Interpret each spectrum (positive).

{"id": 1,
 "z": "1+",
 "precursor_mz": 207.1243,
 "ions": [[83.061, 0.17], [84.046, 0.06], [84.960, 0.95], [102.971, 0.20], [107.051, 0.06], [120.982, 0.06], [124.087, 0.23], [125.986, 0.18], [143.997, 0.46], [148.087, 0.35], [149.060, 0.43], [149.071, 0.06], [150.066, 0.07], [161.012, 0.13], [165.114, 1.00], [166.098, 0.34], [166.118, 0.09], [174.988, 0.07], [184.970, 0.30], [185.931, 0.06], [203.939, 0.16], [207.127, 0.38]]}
Composition C10H15N4O+; not identified further. This scan alone may not settle the call. RT 166 s.

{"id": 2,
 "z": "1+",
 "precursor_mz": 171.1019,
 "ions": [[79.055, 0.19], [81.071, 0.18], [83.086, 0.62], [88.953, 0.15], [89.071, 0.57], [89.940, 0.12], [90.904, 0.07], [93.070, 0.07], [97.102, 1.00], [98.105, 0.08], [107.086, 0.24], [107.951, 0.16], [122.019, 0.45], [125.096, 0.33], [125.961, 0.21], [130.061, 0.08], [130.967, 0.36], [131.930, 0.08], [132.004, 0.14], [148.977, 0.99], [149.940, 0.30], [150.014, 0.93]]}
C9H15O3+; most likely C9H14O3 as [M+H]+. No structure assigned. Some main peaks are unassigned, so the spectrum may be mixed. RT 164 s.

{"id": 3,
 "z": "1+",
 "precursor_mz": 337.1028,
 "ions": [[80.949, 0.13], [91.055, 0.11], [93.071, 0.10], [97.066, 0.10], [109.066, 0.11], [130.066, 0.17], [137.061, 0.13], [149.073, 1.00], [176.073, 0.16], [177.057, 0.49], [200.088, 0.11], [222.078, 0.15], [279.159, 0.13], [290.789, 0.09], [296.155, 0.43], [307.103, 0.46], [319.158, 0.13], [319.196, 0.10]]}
Low-mass fragments fit 130.066 C9H8N+, 109.066 C7H9O+, 97.066 C6H9O+, 93.071 C7H9+, 91.055 C7H7+. Possible markers: 130.066 (indole methylene). RT 165 s.

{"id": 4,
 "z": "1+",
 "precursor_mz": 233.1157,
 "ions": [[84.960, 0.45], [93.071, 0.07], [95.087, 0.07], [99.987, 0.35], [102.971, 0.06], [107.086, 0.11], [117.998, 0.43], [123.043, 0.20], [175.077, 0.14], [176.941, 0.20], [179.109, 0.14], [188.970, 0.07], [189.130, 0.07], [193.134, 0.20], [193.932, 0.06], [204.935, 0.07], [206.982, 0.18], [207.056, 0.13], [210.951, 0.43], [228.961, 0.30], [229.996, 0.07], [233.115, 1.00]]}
Ion formula probably C12H18NaO3+. Another ion of the same compound would help confirm this. Some main peaks are unassigned, so the spectrum may be mixed. RT 155 s.

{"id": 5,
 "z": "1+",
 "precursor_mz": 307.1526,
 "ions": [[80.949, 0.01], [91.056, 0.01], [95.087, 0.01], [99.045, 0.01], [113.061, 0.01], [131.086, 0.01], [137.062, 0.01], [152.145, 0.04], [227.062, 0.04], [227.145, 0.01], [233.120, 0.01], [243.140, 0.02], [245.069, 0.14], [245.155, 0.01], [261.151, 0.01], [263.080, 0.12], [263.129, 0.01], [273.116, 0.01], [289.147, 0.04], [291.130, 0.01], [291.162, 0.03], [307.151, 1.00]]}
Ion formula probably C17H23O5+. The call may need more than this one scan. RT 163 s.

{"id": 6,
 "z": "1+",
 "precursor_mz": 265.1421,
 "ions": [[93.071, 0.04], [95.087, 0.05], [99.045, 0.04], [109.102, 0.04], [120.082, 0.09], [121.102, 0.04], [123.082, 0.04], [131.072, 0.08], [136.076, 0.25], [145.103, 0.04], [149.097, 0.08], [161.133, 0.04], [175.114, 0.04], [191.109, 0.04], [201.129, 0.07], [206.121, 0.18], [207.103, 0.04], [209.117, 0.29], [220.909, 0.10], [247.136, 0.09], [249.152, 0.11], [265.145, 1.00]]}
Low-mass fragments fit 109.102 C8H13+, 99.045 C5H7O2+, 95.087 C7H11+, 93.071 C7H9+. RT 160 s.

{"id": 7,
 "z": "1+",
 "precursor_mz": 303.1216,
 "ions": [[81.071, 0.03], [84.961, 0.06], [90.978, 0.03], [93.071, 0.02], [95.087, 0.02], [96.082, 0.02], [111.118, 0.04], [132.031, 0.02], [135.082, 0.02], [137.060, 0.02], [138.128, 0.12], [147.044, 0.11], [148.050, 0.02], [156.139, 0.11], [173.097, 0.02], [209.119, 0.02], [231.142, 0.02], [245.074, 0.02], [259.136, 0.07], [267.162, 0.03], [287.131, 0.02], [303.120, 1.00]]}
Ion formula probably C15H20NaO5+. This scan alone may not settle the call. RT 164 s.

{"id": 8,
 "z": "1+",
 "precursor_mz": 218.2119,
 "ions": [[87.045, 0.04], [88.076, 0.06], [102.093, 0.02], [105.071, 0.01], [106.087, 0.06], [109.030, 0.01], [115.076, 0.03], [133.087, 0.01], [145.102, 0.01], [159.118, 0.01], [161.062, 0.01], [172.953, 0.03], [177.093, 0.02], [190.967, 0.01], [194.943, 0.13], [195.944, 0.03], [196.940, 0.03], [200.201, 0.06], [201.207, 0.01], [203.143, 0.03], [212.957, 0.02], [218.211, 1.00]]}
Composition C12H28NO2+; not identified further. RT 167 s.

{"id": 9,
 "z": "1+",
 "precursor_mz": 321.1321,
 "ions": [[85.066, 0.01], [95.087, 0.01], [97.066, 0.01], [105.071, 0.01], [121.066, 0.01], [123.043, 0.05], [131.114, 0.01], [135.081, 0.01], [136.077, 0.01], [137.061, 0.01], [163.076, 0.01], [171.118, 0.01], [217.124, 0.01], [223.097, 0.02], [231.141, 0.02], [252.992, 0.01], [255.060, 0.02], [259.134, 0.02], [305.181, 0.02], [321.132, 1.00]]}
Low-mass fragments fit 171.118 C13H15+, 136.077 C8H10NO+, 135.081 C9H11O+, 105.071 C8H9+, 95.087 C7H11+. Possible markers: 136.077 (tyrosine immonium). RT 164 s.

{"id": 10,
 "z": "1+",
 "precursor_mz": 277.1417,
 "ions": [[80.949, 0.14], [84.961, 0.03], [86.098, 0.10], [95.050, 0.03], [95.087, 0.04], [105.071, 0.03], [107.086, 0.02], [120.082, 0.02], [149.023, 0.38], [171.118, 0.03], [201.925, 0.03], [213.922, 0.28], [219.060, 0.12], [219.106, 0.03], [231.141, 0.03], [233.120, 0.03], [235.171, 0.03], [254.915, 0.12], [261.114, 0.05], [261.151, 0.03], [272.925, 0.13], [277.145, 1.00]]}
Low-mass fragments fit 107.086 C8H11+, 105.071 C8H9+, 95.087 C7H11+, 95.050 C6H7O+. RT 160 s.

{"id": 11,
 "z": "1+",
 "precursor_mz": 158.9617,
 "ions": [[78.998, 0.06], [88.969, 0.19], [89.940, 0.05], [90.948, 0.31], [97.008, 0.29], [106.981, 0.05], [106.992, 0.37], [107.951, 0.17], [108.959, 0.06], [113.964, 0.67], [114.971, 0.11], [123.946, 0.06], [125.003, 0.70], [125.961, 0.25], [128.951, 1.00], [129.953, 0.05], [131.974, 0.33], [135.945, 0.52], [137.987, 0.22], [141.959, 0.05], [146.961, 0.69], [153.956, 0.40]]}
Reads as inorganic or metal-containing ion. RT 170 s.

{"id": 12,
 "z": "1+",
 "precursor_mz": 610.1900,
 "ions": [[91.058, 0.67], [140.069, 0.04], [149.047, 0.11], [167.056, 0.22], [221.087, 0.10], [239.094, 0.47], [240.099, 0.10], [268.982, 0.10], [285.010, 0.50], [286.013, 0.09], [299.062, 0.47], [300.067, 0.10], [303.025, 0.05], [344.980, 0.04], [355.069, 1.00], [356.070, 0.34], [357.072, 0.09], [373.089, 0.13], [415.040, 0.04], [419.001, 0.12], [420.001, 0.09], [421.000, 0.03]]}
Reads as siloxane background ion. RT 159 s.

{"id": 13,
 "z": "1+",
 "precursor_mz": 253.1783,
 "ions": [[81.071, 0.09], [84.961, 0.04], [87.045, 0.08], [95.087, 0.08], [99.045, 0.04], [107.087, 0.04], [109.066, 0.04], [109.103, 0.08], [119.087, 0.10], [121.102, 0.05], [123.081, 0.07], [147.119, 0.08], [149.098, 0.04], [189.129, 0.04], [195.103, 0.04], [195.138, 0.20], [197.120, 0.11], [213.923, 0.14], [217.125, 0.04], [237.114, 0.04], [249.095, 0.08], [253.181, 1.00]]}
Ion formula probably C15H25O3+. RT 162 s.
Peak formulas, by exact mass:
- 253.181 precursor
- 195.138 C12H19O2+ (loss of C3H6O)
- 195.103 C11H15O3+ (loss of C4H10)
- 123.081 C8H11O+
- 109.066 C7H9O+
- 107.087 C8H11+
- 99.045 C5H7O2+
- 95.087 C7H11+
- 87.045 C4H7O2+
- 81.071 C6H9+

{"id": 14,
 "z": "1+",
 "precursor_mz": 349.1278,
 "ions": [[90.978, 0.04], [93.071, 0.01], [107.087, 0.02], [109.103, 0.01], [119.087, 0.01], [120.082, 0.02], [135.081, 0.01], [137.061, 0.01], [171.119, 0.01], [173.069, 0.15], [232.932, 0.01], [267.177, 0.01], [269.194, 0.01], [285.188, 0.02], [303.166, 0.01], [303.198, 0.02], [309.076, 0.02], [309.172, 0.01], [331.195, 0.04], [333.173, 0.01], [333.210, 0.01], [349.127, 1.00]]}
Low-mass fragments fit 135.081 C9H11O+, 107.087 C8H11+, 93.071 C7H9+. RT 172 s.

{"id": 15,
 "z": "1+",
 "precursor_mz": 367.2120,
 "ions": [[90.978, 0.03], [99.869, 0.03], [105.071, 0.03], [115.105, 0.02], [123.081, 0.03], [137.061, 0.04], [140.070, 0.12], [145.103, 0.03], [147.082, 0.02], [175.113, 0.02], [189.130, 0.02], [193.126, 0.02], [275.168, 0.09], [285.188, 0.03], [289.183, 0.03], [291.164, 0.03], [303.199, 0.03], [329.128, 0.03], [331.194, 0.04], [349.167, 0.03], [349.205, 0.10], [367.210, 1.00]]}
Ion formula probably C20H31O6+. RT 168 s.

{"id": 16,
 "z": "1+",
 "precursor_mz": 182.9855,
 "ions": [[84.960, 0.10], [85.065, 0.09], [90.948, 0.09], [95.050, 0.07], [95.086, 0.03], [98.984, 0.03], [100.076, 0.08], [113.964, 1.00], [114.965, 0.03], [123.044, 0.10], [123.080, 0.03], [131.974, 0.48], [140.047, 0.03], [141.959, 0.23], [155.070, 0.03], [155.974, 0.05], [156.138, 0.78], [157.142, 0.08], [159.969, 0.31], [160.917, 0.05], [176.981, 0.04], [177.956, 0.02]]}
Reads as inorganic or metal-containing ion. RT 170 s.

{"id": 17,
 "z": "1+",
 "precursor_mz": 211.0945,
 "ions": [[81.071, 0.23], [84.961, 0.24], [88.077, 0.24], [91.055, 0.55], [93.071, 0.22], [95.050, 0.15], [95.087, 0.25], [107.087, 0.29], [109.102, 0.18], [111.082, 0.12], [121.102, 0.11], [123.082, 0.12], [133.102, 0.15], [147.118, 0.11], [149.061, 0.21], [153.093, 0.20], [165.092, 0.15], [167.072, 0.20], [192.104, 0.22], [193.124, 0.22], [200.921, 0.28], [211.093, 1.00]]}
Low-mass fragments fit 109.102 C8H13+, 81.071 C6H9+. RT 164 s.

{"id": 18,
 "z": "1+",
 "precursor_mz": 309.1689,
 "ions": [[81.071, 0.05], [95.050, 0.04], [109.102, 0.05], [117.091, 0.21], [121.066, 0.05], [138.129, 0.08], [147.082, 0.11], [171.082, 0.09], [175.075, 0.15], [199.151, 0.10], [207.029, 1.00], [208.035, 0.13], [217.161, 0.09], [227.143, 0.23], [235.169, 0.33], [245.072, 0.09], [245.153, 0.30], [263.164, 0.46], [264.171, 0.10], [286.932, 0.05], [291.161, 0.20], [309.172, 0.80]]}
Ion formula probably C17H25O5+. Another ion of the same compound would help confirm this. RT 172 s.
Peak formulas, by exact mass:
- 309.172 precursor
- 291.161 C17H23O4+ (loss of H2O)
- 264.171 C16H24O3+•
- 263.164 C16H23O3+ (loss of CH2O2)
- 245.153 C16H21O2+ (loss of CH2O2 + H2O)
- 235.169 C15H23O2+ (loss of C2H2O3)
- 227.143 C16H19O+ (loss of CH6O4)
- 175.075 C11H11O2+
- 121.066 C8H9O+
- 117.091 C6H13O2+
- 109.102 C8H13+
- 95.050 C6H7O+
- 81.071 C6H9+

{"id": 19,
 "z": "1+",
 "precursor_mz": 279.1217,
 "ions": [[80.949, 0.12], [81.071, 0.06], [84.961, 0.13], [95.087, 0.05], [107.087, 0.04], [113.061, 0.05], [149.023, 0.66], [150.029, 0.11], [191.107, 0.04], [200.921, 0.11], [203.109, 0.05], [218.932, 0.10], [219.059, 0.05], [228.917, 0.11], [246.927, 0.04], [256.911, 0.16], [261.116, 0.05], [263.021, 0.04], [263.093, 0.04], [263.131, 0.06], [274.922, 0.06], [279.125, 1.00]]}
Ion formula probably C15H19O5+. RT 154 s.

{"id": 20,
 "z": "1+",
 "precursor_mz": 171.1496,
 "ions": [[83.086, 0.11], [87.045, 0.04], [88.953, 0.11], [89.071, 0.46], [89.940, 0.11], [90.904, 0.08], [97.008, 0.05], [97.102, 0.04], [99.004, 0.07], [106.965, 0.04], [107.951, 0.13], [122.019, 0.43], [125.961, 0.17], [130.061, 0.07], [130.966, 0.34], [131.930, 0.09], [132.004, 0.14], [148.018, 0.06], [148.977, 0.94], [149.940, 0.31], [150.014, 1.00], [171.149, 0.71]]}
Ion formula probably C9H19N2O+. The call may need more than this one scan. Some main peaks are unassigned, so the spectrum may be mixed. RT 157 s.

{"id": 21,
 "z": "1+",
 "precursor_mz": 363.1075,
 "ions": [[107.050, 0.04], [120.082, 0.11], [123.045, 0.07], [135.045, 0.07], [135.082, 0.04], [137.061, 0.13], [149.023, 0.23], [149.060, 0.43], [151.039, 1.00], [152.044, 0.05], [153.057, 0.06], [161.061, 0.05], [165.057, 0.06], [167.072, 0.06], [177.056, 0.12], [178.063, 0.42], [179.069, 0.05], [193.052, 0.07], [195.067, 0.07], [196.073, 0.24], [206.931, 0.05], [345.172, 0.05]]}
Low-mass fragments fit 123.045 C7H7O2+, 120.082 C8H10N+. RT 160 s.

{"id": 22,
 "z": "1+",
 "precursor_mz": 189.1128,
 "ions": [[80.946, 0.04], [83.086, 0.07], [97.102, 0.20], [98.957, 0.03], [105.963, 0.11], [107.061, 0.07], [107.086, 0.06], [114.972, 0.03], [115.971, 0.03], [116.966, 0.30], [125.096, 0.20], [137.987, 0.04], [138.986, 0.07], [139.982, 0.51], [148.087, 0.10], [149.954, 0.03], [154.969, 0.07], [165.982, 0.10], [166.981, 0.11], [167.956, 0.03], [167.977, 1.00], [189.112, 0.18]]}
Ion formula probably C9H17O4+. Some main peaks are unassigned, so the spectrum may be mixed. RT 165 s.

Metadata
Organism listed for the study: Homo sapiens
Mass spectrometer: Q Exactive
Preparation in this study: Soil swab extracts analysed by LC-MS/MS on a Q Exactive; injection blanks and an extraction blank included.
Sample metadata: health: pre rupture; treatment: corpse decomposition; material: soil beneath corpse left hip; time: 0 days since placement; setting: pine forest
Study: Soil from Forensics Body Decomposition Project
